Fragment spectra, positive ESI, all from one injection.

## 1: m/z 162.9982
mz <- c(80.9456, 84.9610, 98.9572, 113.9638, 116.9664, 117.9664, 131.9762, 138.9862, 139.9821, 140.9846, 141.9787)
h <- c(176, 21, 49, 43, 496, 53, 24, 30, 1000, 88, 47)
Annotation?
Reads as inorganic or metal-containing ion. Eluted at 178 s.

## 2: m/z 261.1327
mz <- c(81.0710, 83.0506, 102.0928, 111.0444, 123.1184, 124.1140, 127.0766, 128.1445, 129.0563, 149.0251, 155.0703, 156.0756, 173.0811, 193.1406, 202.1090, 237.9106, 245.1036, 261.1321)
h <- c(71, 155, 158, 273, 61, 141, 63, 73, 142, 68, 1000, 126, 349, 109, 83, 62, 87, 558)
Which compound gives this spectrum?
Reads as magnesium adduct ion (MgC12H19N3O2+). Eluted at 178 s.

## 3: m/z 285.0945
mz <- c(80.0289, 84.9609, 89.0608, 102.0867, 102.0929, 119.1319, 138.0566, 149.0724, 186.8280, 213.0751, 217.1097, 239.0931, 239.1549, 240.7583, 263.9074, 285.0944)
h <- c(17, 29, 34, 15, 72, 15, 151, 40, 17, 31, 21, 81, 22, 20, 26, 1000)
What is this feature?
Best ion formula, uncertain: C11H18NaO7+. Another ion of the same compound would help confirm this. Eluted at 179 s.

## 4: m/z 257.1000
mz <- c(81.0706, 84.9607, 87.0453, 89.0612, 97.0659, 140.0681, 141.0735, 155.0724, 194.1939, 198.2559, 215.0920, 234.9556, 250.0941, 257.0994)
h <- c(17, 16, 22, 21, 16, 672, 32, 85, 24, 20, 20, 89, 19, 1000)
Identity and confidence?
Ion formula C10H18NaO6+; adduct and structure open. Another ion of the same compound would help confirm this. Eluted at 179 s.

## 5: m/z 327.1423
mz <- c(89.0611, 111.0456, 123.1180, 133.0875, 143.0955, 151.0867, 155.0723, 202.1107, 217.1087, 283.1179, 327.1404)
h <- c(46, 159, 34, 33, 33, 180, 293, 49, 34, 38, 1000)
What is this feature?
By mass alone: 123.1180 C9H15+, 89.0611 C4H9O2+. No confident formula. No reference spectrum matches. Eluted at 180 s.

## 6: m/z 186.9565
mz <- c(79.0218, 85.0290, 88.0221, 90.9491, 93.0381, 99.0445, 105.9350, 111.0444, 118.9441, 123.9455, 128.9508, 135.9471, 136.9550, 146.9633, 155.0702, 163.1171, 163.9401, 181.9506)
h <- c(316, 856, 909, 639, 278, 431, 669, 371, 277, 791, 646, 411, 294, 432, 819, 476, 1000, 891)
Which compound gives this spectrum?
Reads as inorganic or metal-containing ion. A better scan would help confirm this. Eluted at 180 s.

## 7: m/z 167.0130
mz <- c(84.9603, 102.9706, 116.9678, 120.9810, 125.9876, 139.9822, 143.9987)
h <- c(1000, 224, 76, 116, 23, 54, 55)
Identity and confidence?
Reads as inorganic or metal-containing ion. Eluted at 181 s.

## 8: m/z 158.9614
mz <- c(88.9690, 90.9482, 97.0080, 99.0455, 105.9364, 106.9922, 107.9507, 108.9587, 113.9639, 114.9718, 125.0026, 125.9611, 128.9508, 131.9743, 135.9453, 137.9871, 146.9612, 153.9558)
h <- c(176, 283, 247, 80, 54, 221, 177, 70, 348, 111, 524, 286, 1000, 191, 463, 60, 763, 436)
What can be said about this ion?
Reads as inorganic or metal-containing ion. Eluted at 182 s.

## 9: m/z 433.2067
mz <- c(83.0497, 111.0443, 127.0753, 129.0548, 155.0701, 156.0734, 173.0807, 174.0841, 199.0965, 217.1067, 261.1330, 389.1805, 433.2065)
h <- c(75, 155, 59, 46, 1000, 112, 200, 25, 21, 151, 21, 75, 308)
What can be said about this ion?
Tentatively 1,4,7,14,17,20-hexaoxacyclohexacosane-8,13,21,26-tetrone, O=C1CCCCC(=O)OCCOCCOC(=O)CCCCC(=O)OCCOCCO1 (C20H32O10, [M+H]+). Eluted at 184 s.
Peaks:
- m/z 433.2065 C20H33O10+ precursor
- m/z 389.1805 C18H29O9+ (C2H4O lost)
- m/z 217.1067 C10H17O5+
- m/z 173.0807 C8H13O4+
- m/z 155.0701 C8H11O3+
- m/z 129.0548 C6H9O3+
- m/z 127.0753 C7H11O2+
- m/z 111.0443 C6H7O2+
- m/z 83.0497 C5H7O+
Candidates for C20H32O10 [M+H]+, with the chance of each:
- 1,4,7,14,17,20-hexaoxacyclohexacosane-8,13,21,26-tetrone, O=C1CCCCC(=O)OCCOCCOC(=O)CCCCC(=O)OCCOCCO1 67%
- not listed 33%

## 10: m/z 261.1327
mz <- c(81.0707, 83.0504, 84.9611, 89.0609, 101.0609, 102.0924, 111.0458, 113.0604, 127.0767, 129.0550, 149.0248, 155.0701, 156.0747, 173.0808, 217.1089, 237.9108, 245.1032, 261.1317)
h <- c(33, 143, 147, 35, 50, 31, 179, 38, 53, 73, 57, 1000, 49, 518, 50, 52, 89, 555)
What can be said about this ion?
Reads as magnesium adduct ion (MgC12H19N3O2+). Eluted at 184 s.

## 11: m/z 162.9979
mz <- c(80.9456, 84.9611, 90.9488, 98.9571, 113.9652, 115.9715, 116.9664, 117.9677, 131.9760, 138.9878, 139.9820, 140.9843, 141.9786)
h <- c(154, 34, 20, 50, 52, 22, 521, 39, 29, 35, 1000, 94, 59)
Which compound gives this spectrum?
Reads as inorganic or metal-containing ion. Eluted at 185 s.

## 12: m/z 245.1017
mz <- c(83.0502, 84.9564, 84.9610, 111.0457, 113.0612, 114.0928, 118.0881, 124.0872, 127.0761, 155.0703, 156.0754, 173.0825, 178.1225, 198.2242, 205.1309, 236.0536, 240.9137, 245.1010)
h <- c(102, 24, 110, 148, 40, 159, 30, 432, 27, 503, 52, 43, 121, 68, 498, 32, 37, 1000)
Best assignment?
Mass differences fit C6H10O5 to 83.0502. No confident formula. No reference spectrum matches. Eluted at 186 s.

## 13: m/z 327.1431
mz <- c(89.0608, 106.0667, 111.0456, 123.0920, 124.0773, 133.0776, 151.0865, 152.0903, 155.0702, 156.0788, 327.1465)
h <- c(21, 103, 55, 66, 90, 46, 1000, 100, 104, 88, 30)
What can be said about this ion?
Ion formula C14H24NaO7+; adduct and structure open. Another ion of the same compound would help confirm this. Some main peaks are unassigned, so the spectrum may be mixed. Eluted at 186 s.

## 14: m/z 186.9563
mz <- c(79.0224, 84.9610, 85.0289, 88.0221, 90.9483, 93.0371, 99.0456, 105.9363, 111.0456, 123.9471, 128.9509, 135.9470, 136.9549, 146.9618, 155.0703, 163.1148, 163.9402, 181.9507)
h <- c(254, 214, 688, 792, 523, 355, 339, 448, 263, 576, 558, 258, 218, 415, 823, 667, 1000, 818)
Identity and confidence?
Reads as inorganic or metal-containing ion. A better scan would help confirm this. Eluted at 187 s.

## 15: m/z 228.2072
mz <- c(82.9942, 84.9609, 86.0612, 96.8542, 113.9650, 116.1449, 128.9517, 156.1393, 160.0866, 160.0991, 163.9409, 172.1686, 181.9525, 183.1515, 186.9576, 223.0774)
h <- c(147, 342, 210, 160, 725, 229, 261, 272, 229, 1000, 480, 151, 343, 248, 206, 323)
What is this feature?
Best ion formula, uncertain: C12H26N3O+. A better scan would help confirm this. Eluted at 187 s.

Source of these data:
Sample origin: Homo sapiens
Acquired on: Q Exactive
Study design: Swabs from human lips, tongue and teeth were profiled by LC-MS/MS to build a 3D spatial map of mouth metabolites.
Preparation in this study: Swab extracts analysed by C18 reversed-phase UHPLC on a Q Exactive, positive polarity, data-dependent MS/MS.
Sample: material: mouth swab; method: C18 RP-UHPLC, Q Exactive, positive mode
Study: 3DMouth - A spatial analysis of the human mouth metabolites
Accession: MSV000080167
